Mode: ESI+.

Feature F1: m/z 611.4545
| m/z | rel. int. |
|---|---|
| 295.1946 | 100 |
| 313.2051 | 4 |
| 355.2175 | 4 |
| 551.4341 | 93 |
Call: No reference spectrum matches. Tentative formulas, best first: C32H69O6P2+ 0.15. Neutral losses: C2H4O2 to 551.4341. RT 130 s.

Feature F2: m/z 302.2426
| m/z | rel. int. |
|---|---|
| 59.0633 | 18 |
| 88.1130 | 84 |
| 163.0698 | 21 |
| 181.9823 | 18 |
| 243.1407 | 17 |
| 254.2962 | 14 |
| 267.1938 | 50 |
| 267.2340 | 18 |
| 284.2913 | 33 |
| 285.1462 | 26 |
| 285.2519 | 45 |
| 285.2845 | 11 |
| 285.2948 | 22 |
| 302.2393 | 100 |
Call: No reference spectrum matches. Formula: undetermined. By mass alone: 88.1130 C5H14N+. RT 137 s.

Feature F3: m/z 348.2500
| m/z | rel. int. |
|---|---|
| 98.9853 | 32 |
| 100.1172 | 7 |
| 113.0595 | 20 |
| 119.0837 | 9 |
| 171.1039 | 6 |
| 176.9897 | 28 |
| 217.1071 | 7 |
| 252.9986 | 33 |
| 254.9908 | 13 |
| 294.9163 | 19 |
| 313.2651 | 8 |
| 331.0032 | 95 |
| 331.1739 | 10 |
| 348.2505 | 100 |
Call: Tentative composition C19H35NNaO3+. Another ion of the same compound would help confirm this. RT 137 s.

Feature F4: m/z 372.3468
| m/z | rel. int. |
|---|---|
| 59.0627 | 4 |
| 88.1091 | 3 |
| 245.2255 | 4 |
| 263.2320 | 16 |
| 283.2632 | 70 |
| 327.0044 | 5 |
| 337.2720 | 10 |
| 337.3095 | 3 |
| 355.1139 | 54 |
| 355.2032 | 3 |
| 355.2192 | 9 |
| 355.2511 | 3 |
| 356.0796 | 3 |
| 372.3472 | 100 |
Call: Tentative composition C22H46NO3+. Another ion of the same compound would help confirm this. RT 137 s.

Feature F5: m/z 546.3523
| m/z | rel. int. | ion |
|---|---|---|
| 104.1076 | 4 | C5H14NO+ |
| 146.9831 | 5 |  |
| 341.2938 | 4 |  |
| 417.1942 | 4 |  |
| 486.1371 | 4 |  |
| 487.2815 | 42 | C23H45NaO7P+ loss of C3H9N |
| 493.1407 | 3 |  |
| 546.3533 | 100 | C26H54NNaO7P+ precursor |
Call: A weak lead: LPC 18:0, C26H54NO7P, [M+Na]+. (p = 0.67). RT 138 s.

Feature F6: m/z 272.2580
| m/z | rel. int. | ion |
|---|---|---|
| 55.0567 | 8 |  |
| 88.1126 | 9 |  |
| 100.1133 | 7 |  |
| 121.1016 | 9 | C9H13+ loss of C7H21NO2 |
| 135.1156 | 18 |  |
| 149.1298 | 10 |  |
| 163.1484 | 9 |  |
| 167.1460 | 7 |  |
| 219.2101 | 37 | C16H27+ loss of 2 H2O + NH3 |
| 237.2203 | 54 | C16H29O+ loss of H2O + NH3 |
| 254.2115 | 13 |  |
| 255.1353 | 9 |  |
| 255.2313 | 100 | C16H31O2+ loss of NH3 |
| 272.2577 | 34 | C16H34NO2+ precursor |
Call: Tentative composition C16H34NO2+. This spectrum alone may not be enough to confirm it. (p = 0.65). RT 145 s.

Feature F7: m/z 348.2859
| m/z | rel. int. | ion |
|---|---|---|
| 57.0729 | 3 |  |
| 71.0875 | 3 |  |
| 88.1131 | 3 |  |
| 95.0859 | 4 |  |
| 98.9841 | 12 |  |
| 113.0597 | 4 |  |
| 176.9870 | 4 |  |
| 239.2370 | 18 | C16H31O+ loss of C4H8NNaO |
| 252.9960 | 6 |  |
| 257.2449 | 4 |  |
| 313.2737 | 100 |  |
| 331.0028 | 22 |  |
| 331.2843 | 52 |  |
| 348.2873 | 61 | C20H39NNaO2+ precursor |
Call: Tentative composition C20H39NNaO2+. Another ion of the same compound would help confirm this. (p = 0.75). RT 151 s.

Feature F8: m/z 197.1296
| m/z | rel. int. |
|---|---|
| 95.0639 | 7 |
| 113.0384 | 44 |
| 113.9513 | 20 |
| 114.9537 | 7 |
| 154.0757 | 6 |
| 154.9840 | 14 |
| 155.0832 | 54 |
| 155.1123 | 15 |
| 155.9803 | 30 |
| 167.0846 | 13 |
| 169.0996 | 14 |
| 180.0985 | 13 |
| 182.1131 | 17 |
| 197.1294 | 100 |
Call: Tentative composition C10H17N2O2+. A better scan would help confirm this. Some main peaks are unassigned, so the spectrum may be mixed. RT 157 s.

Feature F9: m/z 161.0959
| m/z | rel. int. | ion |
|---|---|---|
| 77.0416 | 4 |  |
| 91.0558 | 5 |  |
| 103.0562 | 4 |  |
| 105.0702 | 11 | C8H9+ loss of C3H4O |
| 115.0547 | 3 | C9H7+ loss of C2H6O |
| 117.0693 | 4 | C9H9+ loss of C2H4O |
| 121.0652 | 10 | C8H9O+ loss of C3H4 |
| 127.0549 | 5 | C10H7+ loss of CH6O |
| 128.0634 | 6 |  |
| 131.0486 | 13 | C9H7O+ loss of C2H6 |
| 133.1021 | 7 | C10H13+ loss of CO |
| 145.0658 | 10 |  |
| 146.0713 | 21 |  |
| 161.0964 | 100 | C11H13O+ precursor |
Call: Tentative composition C11H13O+. This spectrum alone may not be enough to confirm it. (p = 0.76). RT 160 s.

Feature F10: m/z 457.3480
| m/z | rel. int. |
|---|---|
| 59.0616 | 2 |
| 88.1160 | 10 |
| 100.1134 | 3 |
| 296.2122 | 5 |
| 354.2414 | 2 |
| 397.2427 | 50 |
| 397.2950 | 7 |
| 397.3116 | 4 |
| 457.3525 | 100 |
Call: Tentative composition C24H50NaO6+. Another ion of the same compound would help confirm this. RT 161 s.

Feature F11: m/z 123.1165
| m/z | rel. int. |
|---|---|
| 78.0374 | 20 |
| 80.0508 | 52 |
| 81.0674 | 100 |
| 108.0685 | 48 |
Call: Tentative composition C9H15+. May be an in-source fragment. RT 163 s.

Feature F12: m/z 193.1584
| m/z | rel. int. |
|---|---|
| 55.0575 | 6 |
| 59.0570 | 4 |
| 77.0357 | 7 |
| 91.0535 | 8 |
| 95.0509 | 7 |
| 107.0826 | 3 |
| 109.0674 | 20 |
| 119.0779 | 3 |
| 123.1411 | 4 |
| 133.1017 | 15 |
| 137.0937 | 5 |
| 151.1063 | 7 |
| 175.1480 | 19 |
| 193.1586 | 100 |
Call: Ion C13H21O+, likely [M+H]+ of C13H20O; structure open. RT 163 s.

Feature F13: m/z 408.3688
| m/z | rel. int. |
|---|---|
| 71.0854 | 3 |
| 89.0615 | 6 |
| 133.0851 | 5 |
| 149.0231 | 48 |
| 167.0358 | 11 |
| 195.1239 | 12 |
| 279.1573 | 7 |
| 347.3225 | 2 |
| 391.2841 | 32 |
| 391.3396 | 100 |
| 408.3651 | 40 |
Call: Tentatively 2-[2-[2-(2-tetradecoxyethoxy)ethoxy]ethoxy]ethanol, CCCCCCCCCCCCCCOCCOCCOCCOCCO or a related isomer (C22H46O5, [M+NH4]+). RT 164 s.

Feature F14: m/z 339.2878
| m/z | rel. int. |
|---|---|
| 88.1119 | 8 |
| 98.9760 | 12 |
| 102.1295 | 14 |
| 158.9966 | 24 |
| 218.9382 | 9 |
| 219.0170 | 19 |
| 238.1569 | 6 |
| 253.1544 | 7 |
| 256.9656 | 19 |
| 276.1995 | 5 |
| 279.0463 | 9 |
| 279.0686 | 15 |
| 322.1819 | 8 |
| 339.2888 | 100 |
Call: Tentative composition C21H39O3+. A better scan would help confirm this. RT 168 s.

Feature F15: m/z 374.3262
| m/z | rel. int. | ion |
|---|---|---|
| 69.0730 | 4 |  |
| 81.0724 | 4 |  |
| 88.1147 | 10 |  |
| 95.0866 | 3 |  |
| 121.1015 | 8 | C9H13+ |
| 135.1198 | 8 |  |
| 163.1507 | 4 |  |
| 247.2404 | 20 |  |
| 265.2527 | 50 | C18H33O+ loss of C3H11NO3 |
| 283.2648 | 8 |  |
| 326.3437 | 3 |  |
| 339.2900 | 82 | C21H39O3+ loss of H2O + NH3 |
| 357.3018 | 100 | C21H41O4+ loss of NH3 |
| 374.3275 | 26 | C21H44NO4+ precursor |
Call: Probably MG 18:1, C21H40O4, as [M+NH4]+. (p = 0.90). RT 169 s.

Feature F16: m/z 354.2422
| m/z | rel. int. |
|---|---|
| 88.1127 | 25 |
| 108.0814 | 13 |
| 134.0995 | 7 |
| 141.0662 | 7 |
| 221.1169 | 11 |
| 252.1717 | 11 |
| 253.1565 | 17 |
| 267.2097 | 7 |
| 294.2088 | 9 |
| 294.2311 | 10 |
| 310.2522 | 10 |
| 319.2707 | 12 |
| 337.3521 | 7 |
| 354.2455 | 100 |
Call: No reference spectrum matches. Formula: undetermined. Neutral losses: CO2 to 310.2522. By mass alone: 108.0814 C7H10N+, 88.1127 C5H14N+. RT 178 s.

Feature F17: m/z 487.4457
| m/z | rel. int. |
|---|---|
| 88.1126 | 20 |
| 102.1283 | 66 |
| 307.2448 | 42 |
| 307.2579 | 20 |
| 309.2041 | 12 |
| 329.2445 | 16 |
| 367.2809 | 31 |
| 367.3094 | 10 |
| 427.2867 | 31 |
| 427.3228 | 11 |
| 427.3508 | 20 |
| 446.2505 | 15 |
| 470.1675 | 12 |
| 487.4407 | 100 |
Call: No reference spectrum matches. Formula: undetermined. By mass alone: 102.1283 C6H16N+, 88.1126 C5H14N+. RT 179 s.

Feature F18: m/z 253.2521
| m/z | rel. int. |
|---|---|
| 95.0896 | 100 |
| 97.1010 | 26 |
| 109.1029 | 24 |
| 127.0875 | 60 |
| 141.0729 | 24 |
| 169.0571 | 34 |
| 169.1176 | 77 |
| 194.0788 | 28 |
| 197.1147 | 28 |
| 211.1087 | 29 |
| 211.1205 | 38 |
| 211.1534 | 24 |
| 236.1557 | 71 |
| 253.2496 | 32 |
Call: Tentative composition C17H33O+. May be an in-source fragment. RT 188 s.

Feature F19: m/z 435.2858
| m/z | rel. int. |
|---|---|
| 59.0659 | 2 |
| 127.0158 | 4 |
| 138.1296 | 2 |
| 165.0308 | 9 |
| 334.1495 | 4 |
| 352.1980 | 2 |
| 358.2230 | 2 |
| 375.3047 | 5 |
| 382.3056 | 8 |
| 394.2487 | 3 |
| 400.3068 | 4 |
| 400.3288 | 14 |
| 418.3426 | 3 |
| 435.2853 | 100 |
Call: Tentative composition C22H44O6P+. Another ion of the same compound would help confirm this. RT 189 s.

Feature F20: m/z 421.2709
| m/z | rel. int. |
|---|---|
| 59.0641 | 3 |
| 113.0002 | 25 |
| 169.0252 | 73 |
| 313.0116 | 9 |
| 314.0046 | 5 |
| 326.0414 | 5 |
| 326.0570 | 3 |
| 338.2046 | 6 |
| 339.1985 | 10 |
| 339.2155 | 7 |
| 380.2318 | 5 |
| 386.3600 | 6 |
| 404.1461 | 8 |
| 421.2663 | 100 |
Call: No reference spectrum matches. Tentative formulas, best first: C21H42O6P+ 0.17. RT 192 s.

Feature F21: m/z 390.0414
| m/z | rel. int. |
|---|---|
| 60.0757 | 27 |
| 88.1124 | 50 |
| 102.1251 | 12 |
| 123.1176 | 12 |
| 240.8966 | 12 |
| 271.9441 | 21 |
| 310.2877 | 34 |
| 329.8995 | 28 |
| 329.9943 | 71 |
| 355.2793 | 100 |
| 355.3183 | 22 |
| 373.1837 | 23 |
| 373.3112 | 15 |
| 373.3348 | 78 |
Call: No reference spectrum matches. Formula: undetermined. By mass alone: 123.1176 C9H15+, 88.1124 C5H14N+. RT 209 s.

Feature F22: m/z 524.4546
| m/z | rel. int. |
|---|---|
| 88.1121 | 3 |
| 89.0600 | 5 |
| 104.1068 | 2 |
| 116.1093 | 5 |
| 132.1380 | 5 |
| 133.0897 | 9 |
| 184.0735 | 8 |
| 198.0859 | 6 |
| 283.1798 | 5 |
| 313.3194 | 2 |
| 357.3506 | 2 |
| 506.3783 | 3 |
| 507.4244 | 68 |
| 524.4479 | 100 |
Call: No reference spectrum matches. Formula: undetermined. By mass alone: 132.1380 C7H18NO+, 89.0600 C4H9O2+. RT 209 s.

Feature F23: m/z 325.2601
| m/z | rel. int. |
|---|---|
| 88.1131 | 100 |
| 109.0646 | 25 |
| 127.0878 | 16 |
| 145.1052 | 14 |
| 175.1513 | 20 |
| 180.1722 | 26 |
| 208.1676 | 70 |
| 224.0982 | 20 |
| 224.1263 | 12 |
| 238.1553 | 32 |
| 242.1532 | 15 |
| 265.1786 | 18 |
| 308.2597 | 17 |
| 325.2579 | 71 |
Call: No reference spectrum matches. Formula: undetermined. RT 214 s.

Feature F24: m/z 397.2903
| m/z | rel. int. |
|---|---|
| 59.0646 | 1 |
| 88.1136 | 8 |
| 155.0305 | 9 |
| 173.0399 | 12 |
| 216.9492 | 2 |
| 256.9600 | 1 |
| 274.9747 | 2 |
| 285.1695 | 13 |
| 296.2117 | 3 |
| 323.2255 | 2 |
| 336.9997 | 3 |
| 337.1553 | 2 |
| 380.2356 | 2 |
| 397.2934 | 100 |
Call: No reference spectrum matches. Formula: undetermined. RT 216 s.

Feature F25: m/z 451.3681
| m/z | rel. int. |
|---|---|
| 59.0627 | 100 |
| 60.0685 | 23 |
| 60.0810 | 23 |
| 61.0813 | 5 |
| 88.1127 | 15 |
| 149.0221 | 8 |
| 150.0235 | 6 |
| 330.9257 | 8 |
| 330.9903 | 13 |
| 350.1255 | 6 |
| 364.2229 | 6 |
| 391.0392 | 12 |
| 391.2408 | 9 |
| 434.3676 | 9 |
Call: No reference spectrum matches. Formula: undetermined. By mass alone: 88.1127 C5H14N+, 60.0810 C3H10N+. RT 216 s.

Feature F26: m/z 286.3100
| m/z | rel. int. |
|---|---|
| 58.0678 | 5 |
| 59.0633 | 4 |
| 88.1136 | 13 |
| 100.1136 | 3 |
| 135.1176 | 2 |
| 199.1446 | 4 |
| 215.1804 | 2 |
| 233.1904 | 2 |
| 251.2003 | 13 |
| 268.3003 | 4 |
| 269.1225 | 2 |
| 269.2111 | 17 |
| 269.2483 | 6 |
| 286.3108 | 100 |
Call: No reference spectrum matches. Formula: undetermined. Neutral losses: H2O to 268.3003. RT 219 s.

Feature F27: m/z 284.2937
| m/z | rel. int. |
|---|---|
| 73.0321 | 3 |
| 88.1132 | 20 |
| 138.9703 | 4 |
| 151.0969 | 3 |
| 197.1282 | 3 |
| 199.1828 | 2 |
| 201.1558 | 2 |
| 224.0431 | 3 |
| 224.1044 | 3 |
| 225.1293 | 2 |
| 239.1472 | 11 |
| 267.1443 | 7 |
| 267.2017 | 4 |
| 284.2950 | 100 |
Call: Tentative composition C18H38NO+. RT 224 s.

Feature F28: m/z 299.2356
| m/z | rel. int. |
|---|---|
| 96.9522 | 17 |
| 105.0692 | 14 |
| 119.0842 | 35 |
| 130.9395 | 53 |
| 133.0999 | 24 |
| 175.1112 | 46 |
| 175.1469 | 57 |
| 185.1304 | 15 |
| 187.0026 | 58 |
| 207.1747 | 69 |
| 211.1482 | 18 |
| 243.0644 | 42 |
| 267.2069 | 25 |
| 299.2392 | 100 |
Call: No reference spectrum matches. Formula: undetermined. By mass alone: 105.0692 C8H9+. RT 232 s.

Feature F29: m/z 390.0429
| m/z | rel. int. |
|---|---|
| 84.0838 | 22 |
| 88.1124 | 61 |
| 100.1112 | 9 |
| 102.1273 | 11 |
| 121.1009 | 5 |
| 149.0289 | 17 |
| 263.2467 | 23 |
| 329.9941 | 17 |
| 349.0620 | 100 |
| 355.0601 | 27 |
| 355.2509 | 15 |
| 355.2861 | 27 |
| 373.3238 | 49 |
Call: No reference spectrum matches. Formula: undetermined. By mass alone: 121.1009 C9H13+, 102.1273 C6H16N+, 100.1112 C6H14N+, 88.1124 C5H14N+. RT 232 s.

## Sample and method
Organism or sample type: Mus musculus
Material: retina
Health: diabetic
Genotype: db/db
Enos background: +/+
Project: Metabolomics Workbench ST000672 - GNPS - Diabetic Microvascular Plasma/Tissue Comparison (part II)
